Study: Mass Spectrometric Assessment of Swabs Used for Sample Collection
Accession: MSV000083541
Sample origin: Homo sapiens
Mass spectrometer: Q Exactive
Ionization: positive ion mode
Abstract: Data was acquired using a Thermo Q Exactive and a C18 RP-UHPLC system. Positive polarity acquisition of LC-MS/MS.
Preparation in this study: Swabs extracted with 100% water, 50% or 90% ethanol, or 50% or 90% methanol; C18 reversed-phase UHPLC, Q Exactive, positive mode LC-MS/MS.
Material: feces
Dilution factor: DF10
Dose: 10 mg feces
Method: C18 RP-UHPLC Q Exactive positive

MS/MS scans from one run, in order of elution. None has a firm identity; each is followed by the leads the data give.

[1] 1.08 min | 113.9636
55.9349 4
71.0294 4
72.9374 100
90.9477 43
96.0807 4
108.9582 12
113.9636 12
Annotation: Likely iron adduct ion: FeC2H4NO+.

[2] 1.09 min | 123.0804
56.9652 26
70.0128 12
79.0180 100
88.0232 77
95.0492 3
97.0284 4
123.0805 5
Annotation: Likely formula C8H10O ([M+H]+, ion C8H11O+). Much of the strong signal is not assigned to this ion.

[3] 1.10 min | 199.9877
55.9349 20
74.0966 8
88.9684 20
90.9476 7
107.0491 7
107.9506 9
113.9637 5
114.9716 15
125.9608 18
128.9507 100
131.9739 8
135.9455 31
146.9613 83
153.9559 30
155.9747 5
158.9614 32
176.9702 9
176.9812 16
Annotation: Reads as inorganic or metal-containing ion.

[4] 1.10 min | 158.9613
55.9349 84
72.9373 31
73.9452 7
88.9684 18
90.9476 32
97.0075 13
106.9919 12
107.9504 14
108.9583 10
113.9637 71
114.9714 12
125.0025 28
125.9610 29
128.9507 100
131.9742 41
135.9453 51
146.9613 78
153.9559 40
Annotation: Reads as inorganic or metal-containing ion.

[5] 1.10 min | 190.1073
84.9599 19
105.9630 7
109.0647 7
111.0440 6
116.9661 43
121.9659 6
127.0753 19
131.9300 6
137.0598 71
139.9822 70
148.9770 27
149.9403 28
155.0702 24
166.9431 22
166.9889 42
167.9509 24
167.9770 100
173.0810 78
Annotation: Likely formula C8H12O4 ([M+NH4]+, ion C8H16NO4+). Much of the strong signal is not assigned to this ion.

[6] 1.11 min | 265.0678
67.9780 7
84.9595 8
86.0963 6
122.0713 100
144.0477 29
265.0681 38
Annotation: The ion is C11H14NaO6+. This ion alone may not settle the call.

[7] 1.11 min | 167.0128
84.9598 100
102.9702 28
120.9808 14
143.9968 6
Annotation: Reads as inorganic or metal-containing ion.

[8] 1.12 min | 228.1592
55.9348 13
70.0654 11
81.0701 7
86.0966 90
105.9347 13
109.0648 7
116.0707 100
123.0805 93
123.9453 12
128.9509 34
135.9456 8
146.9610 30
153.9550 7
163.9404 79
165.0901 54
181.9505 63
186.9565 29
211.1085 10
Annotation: Best ion formula, uncertain: C12H22NO3+.
Annotated peaks: 165.0901: C10H13O2+ (C2H9NO lost); 123.0805: C8H11O+ (C4H11NO2 lost); 116.0707: C5H10NO2+ (C7H12O lost); 109.0648: C7H9O+ (C5H13NO2 lost); 86.0966: C5H12N+ (C7H10O3 lost); 81.0701: C6H9+ (C6H13NO3 lost); 70.0654: C4H8N+ (C8H14O3 lost)

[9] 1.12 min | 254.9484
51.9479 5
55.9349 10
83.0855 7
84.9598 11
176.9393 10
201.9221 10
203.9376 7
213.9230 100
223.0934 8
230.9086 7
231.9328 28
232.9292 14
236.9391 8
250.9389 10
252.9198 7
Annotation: Reads as inorganic or metal-containing ion.

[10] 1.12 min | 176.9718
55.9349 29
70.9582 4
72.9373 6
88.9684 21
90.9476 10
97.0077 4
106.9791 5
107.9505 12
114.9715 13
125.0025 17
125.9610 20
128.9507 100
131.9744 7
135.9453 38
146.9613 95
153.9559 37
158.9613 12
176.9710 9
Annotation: Reads as inorganic or metal-containing ion.

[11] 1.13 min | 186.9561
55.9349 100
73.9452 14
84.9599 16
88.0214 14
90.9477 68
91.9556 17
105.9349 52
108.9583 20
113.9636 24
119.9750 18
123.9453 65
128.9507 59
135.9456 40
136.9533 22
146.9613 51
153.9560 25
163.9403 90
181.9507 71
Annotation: Reads as inorganic or metal-containing ion.

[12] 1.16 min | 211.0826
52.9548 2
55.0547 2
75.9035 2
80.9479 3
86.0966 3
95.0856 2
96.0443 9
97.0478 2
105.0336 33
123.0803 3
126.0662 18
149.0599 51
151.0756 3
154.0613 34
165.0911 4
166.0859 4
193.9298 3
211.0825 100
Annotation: Likely formula C8H10N4O3 ([M+H]+, ion C8H11N4O3+).
Annotated peaks: 211.0825: precursor; 154.0613: C6H8N3O2+ (C2H3NO lost); 126.0662: C5H8N3O+ (C3H3NO2 lost); 96.0443: C5H6NO+ (C3H5N3O2 lost); 55.0547: C4H7+ (C4H4N4O3 lost)
Chance of each structure for C8H10N4O3 [M+H]+: 40% 1,3,7-trimethyluric acid, Cn1c(=O)c2c(nc(O)n2C)n(C)c1=O; 12% 1,7,9-trimethyl-3H-purine-2,6,8-trione, Cn1c(=O)[nH]c2c(c1=O)n(C)c(=O)n2C; 10% 1,3,9-trimethyluric acid, Cn1c(=O)c2[nH]c(=O)n(C)c2n(C)c1=O; 38% other

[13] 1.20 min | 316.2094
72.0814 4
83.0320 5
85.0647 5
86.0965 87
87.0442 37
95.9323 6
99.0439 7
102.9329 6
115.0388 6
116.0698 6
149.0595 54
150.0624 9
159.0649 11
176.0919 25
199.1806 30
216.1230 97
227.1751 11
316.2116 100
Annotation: Fragments with one fitting formula: 115.0388 C5H7O3+, 99.0439 C5H7O2+, 87.0442 C4H7O2+, 86.0965 C5H12N+, 85.0647 C5H9O+. Commonly read as 86.0965 (leucine or isoleucine immonium), though other structures fit.

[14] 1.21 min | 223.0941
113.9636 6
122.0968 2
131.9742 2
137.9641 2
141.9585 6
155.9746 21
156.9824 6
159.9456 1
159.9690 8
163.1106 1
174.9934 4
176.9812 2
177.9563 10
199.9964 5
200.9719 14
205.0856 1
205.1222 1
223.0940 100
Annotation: Best ion formula, uncertain: C10H16NaO4+. This ion alone may not settle the call.

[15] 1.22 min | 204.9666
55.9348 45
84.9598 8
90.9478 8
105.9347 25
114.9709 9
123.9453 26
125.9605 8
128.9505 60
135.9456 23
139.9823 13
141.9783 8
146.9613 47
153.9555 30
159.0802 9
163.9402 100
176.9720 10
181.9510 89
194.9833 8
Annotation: Reads as inorganic or metal-containing ion.
